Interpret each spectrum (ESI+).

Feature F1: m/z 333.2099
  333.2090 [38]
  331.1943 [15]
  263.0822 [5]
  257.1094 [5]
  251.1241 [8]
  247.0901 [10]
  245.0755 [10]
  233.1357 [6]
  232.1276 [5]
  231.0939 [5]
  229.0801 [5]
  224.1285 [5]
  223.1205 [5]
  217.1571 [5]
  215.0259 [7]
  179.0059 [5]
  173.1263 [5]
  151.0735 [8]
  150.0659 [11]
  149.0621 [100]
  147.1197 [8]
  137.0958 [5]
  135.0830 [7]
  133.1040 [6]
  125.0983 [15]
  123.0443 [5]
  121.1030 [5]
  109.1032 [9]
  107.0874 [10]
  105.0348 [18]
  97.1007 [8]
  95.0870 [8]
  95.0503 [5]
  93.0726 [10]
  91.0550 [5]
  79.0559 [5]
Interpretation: Tentative composition C20H29O4+. A better scan would help confirm this. Some main peaks are unassigned, so the spectrum may be mixed. RT 340 s.

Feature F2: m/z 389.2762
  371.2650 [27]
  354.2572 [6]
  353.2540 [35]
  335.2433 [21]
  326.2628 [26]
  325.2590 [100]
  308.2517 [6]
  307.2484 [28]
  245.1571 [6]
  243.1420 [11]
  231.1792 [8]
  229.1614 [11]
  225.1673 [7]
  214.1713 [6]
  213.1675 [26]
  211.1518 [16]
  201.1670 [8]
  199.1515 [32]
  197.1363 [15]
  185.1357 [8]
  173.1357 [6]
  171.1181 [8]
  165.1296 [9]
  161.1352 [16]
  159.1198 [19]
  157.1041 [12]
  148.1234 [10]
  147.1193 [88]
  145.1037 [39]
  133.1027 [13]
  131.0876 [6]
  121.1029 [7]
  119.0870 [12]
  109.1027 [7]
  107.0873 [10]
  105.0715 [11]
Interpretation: Neutral losses: H2O to 371.2650, 2 H2O to 353.2540, 3 H2O to 335.2433, CH2O2 + H2O to 325.2590. By mass alone: 121.1029 C9H13+, 109.1027 C8H13+, 107.0873 C8H11+. RT 343 s.

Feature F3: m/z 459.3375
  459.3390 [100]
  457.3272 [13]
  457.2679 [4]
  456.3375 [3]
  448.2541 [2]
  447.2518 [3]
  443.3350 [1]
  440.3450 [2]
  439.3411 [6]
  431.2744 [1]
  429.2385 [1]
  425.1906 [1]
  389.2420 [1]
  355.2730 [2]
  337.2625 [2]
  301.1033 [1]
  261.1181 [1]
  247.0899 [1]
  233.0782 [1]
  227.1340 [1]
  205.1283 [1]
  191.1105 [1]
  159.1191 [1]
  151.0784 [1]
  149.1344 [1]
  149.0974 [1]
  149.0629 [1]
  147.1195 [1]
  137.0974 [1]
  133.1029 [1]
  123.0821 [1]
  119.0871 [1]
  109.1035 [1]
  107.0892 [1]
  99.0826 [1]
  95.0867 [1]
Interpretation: By mass alone: 149.1344 C11H17+, 95.0867 C7H11+. RT 332 s.

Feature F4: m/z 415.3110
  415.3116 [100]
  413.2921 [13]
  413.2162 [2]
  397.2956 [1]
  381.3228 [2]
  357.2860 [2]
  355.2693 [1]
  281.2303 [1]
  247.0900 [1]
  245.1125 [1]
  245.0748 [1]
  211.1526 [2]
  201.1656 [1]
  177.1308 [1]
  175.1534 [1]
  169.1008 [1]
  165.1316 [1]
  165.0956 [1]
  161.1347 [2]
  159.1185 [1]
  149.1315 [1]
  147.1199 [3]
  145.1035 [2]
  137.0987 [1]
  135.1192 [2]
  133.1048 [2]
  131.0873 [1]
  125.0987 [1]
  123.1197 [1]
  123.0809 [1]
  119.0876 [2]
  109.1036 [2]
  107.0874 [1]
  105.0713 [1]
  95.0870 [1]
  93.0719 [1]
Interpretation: Neutral losses: H2S to 381.3228. By mass alone: 107.0874 C8H11+, 95.0870 C7H11+, 93.0719 C7H9+. RT 333 s.

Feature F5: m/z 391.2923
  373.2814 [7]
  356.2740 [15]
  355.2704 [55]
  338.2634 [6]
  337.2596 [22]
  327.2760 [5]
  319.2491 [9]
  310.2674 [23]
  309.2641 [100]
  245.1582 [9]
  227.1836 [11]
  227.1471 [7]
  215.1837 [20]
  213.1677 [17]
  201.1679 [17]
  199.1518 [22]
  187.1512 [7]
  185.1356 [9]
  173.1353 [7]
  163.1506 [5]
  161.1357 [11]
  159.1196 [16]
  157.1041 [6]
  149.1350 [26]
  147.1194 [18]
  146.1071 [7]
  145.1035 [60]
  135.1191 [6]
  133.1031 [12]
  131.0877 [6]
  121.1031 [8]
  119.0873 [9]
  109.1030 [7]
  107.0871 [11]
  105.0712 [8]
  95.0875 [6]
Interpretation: Neutral losses: 2 H2O to 355.2704, 3 H2O to 337.2596. By mass alone: 121.1031 C9H13+, 109.1030 C8H13+, 107.0871 C8H11+, 95.0875 C7H11+. RT 338 s.

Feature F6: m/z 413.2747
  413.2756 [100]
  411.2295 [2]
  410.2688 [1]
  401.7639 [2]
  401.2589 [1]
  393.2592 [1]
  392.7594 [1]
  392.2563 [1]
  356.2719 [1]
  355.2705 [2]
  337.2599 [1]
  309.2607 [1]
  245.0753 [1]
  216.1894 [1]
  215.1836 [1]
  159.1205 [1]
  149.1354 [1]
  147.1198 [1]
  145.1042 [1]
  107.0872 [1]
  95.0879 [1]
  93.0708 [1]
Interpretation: By mass alone: 107.0872 C8H11+, 93.0708 C7H9+. RT 337 s.

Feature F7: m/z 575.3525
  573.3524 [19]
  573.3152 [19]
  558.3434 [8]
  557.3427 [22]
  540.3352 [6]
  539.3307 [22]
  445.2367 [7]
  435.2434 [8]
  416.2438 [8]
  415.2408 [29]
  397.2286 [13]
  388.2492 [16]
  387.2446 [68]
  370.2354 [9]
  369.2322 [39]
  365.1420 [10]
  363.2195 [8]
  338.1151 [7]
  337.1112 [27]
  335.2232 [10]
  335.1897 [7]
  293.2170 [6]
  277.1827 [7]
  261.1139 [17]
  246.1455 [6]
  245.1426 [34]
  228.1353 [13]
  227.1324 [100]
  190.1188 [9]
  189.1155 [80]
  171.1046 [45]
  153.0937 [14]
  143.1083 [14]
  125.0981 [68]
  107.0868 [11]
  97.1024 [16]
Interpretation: Neutral losses: H2O to 557.3427, 2 H2O to 539.3307. By mass alone: 125.0981 C8H13O+, 107.0868 C8H11+, 97.1024 C7H13+. RT 343 s.

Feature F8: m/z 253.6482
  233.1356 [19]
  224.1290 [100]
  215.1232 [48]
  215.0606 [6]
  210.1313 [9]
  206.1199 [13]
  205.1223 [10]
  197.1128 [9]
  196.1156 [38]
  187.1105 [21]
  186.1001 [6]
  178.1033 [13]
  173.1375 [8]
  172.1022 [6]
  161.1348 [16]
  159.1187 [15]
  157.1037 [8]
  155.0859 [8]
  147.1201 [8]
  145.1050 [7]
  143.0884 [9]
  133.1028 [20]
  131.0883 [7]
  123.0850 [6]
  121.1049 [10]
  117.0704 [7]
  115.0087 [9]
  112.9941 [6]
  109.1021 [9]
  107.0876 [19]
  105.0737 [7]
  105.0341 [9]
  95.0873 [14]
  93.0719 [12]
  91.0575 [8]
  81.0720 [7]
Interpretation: No annotation. RT 333 s.

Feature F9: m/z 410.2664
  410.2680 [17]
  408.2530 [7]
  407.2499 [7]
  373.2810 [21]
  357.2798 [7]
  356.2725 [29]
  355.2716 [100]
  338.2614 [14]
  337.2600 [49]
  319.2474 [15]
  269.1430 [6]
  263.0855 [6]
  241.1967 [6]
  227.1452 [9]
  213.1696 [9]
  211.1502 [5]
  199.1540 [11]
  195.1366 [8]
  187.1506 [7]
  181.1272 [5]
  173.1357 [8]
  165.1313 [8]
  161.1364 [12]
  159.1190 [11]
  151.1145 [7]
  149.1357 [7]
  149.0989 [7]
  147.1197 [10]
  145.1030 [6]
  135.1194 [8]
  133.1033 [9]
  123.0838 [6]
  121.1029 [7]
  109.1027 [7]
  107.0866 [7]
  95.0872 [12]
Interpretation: By mass alone: 121.1029 C9H13+, 109.1027 C8H13+, 107.0866 C8H11+, 95.0872 C7H11+. RT 334 s.

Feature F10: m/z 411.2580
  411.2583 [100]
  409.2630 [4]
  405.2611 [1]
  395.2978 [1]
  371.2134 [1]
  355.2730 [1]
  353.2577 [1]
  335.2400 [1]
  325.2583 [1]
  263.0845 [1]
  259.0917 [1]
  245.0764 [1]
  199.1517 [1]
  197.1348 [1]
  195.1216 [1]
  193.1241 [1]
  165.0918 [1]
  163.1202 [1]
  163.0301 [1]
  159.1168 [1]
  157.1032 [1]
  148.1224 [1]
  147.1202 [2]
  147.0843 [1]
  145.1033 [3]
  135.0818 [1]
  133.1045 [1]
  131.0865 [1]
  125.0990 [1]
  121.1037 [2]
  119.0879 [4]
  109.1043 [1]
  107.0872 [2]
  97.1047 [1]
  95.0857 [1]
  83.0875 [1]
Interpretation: Neutral losses: C3H2O3 to 325.2583. By mass alone: 107.0872 C8H11+, 83.0875 C6H11+. RT 344 s.

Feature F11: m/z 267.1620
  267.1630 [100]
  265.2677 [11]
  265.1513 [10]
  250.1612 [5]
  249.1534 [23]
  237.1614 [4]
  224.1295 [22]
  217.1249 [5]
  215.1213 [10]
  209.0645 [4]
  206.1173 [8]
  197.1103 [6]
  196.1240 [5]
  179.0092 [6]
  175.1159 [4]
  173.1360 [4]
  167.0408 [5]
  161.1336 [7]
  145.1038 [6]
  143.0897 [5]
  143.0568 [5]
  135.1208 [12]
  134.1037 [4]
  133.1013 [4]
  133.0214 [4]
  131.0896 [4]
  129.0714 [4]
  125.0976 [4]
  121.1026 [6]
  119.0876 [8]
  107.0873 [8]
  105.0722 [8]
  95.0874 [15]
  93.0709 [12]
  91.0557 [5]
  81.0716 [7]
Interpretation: Neutral losses: H2O to 249.1534, C5H8O4 to 135.1208, C6H10O4 to 121.1026. By mass alone: 121.1026 C9H13+, 107.0873 C8H11+, 95.0874 C7H11+, 93.0709 C7H9+, 81.0716 C6H9+. RT 332 s.

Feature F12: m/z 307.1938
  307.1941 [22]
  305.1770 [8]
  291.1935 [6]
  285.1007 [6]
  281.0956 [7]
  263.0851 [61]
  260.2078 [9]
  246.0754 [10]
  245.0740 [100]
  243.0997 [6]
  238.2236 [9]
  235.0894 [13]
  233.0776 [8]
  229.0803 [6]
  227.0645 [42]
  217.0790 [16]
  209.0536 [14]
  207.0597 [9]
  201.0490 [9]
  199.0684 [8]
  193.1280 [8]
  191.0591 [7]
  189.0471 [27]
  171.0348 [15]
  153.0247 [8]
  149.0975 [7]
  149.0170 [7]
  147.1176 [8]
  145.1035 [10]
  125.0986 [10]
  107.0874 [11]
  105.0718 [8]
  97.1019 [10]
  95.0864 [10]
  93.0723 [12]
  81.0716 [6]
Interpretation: By mass alone: 107.0874 C8H11+, 97.1019 C7H13+, 95.0864 C7H11+, 81.0716 C6H9+. RT 340 s.

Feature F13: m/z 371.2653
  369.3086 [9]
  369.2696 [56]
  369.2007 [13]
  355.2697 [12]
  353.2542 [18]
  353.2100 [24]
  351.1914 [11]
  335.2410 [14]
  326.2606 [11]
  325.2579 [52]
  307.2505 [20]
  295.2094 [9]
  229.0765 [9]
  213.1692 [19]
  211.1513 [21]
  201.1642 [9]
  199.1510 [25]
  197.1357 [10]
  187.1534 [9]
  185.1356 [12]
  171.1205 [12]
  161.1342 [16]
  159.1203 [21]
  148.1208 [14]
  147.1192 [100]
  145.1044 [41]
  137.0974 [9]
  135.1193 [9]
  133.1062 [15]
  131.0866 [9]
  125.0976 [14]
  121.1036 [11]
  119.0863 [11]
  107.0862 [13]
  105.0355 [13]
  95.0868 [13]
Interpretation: Neutral losses: H2O to 353.2542, 2 H2O to 335.2410, CH2O2 to 325.2579, CH2O2 + H2O to 307.2505. By mass alone: 107.0862 C8H11+, 95.0868 C7H11+. RT 344 s.

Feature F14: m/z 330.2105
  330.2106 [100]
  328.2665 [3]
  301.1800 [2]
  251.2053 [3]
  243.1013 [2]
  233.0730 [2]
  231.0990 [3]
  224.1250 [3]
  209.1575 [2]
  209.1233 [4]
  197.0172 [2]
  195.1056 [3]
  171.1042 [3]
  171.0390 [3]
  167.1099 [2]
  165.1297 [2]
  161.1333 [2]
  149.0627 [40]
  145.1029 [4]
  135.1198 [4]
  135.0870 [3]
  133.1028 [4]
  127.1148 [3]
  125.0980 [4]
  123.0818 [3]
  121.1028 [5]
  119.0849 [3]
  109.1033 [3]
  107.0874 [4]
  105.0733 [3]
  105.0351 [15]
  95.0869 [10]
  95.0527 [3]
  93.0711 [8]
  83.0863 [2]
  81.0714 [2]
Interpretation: Tentative composition C20H28NO3+. A better scan would help confirm this. RT 336 s.

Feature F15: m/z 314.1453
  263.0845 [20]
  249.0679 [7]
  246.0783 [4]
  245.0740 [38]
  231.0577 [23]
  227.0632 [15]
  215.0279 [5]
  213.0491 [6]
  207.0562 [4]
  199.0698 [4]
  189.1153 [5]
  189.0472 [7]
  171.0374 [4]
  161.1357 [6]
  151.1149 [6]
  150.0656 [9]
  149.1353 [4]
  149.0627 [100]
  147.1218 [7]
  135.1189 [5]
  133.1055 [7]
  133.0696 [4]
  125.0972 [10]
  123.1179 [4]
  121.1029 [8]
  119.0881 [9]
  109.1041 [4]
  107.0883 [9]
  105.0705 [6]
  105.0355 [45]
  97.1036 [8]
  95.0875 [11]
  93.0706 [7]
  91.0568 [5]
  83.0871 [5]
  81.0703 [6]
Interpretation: By mass alone: 121.1029 C9H13+, 95.0875 C7H11+, 93.0706 C7H9+. RT 338 s.

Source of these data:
Sample origin: Homo sapiens
Instrument: impact
Material: Urine
Method: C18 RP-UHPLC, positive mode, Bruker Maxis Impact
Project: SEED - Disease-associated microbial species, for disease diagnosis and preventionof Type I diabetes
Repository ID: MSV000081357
